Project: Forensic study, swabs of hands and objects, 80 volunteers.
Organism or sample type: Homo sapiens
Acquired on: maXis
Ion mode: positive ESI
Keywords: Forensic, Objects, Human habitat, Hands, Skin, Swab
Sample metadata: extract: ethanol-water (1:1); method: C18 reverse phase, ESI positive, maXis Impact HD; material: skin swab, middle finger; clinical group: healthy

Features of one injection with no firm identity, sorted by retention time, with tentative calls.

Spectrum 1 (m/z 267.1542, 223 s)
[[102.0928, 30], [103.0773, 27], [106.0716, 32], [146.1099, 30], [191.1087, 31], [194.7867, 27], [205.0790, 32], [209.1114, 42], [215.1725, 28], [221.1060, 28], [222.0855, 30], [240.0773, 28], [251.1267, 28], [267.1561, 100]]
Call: No confident formula. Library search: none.

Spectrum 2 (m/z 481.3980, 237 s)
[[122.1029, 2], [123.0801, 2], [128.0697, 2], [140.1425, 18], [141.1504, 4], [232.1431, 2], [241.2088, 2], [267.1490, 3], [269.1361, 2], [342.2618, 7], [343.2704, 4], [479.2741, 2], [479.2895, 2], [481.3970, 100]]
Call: By mass alone: 140.1425 C9H18N+. Formula candidates: C28H53N2O4+ 0.14. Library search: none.

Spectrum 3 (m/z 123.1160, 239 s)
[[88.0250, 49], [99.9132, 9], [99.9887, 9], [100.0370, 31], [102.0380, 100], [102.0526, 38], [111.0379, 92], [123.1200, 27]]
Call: Ion formula probably C9H15+. Possibly formed in the source. Some main peaks are unassigned, so the spectrum may be mixed.

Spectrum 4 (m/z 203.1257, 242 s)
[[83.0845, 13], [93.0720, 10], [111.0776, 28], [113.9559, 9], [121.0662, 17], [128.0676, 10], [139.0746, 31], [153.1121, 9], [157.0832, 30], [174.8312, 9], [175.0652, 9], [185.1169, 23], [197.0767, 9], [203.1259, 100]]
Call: The ion is C10H19O4+. A better scan would help confirm this.

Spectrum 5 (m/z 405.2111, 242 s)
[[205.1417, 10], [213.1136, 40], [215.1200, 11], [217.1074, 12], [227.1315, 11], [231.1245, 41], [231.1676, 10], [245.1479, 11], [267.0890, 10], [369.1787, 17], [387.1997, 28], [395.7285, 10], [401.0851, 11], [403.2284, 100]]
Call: Precursor loses H2O to 387.1997. No confident formula. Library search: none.

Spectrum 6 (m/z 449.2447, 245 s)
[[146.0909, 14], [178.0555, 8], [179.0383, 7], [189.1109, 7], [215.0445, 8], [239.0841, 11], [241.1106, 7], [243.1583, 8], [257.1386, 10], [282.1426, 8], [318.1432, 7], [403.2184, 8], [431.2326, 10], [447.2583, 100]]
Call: By mass alone: 146.0909 C5H12N3O2+. No confident formula. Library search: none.

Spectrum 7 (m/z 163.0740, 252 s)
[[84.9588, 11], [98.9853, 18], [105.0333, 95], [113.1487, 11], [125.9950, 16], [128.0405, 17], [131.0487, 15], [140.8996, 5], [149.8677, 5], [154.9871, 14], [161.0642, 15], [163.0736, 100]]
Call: Ion C10H11O2+, likely [M+H]+ of C10H10O2; structure open. A better scan would help confirm this. (p = 0.89).
Ranked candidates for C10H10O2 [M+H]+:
Allyl benzoate, C=CCOC(=O)c1ccccc1: 22%
Benzoylacetone, CC(=O)CC(=O)c1ccccc1: 9%
[6-(2-methoxyethenyl)cyclohexa-2,4-dien-1-ylidene]methanone, COC=CC1C=CC=CC1=C=O: 8%
other: 61%
Peaks:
163.0736: C10H11O2+ precursor
131.0487: C9H7O+ loss of CH4O
105.0333: C7H5O+ loss of C3H6O

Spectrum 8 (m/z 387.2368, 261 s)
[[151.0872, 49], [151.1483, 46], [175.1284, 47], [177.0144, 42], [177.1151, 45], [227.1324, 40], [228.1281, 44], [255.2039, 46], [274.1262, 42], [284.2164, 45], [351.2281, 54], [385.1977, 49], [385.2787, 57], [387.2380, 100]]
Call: The ion is C20H35O7+. This ion alone may not settle the call. Some main peaks are unassigned, so the spectrum may be mixed.

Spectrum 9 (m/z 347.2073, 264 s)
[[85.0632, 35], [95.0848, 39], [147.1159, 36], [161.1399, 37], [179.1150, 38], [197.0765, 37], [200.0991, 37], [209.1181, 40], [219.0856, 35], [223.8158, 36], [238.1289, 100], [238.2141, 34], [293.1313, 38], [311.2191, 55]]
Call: By mass alone: 161.1399 C6H17N4O+, 147.1159 C11H15+, 95.0848 C7H11+. No confident formula. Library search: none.

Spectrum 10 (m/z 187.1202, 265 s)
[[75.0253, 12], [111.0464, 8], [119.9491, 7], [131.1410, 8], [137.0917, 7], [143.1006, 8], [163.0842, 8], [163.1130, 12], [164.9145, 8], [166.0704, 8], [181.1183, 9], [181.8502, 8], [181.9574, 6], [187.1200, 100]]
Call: Ion formula probably C10H16N2Na+. This ion alone may not settle the call.

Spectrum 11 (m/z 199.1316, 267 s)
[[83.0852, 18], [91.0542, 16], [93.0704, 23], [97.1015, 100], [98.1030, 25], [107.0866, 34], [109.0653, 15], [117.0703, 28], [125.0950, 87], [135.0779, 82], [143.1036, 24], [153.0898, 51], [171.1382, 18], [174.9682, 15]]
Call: The ion is C11H19O3+.

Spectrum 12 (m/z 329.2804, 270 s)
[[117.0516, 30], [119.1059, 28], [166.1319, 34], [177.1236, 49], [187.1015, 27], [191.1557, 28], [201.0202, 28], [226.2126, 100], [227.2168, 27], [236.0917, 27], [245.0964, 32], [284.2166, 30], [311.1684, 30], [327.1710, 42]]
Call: Ion formula probably C18H37N2O3+. A better scan would help confirm this. Some main peaks are unassigned, so the spectrum may be mixed.

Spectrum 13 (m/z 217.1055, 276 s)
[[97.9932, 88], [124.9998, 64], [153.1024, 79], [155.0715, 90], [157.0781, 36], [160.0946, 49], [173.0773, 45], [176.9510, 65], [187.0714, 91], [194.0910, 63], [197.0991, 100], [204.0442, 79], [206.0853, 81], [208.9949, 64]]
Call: Precursor loses HF to 197.0991. By mass alone: 153.1024 C8H13N2O+. No confident formula. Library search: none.

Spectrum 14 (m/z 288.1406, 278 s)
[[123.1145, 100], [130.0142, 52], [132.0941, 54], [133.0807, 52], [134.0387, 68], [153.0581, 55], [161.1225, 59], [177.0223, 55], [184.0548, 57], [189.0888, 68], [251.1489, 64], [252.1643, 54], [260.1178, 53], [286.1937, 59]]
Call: Precursor loses HCl to 252.1643. No confident formula. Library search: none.

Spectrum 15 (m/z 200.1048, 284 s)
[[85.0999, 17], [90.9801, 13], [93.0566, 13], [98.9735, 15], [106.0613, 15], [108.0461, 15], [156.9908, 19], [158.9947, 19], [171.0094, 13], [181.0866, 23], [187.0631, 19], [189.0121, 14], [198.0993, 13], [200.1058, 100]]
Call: Ion formula probably C13H14NO+. A better scan would help confirm this. Some main peaks are unassigned, so the spectrum may be mixed.
